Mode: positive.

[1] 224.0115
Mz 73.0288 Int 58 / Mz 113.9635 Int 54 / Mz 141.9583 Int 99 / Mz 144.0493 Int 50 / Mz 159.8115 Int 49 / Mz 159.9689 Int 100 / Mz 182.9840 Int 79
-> Likely inorganic or metal-containing ion. The spectrum may be mixed. Eluted at 31 s. Collision energy 30.

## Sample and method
Acquired on: Thermo Q Exactive HF-X Orbitrap
Preparation in this study: Cells treated 24 h, MTBE/methanol lipid extraction with SPLASH LIPIDOMIX internal standard; reversed phase C30 LC, Q Exactive HF-X, polarity switching, MS 200-1400 m/z.
Method: data-dependent MS2, positive mode
Run type: pooled QC
Run details: material: Hep3B Cells; chromatography: Reversed phase; Thermo Accucore C30 (150 x 2.1mm,2.6um)
Data set: Hep3B PNPLA3 wild type and PNPLA3(I148M) lipidomics
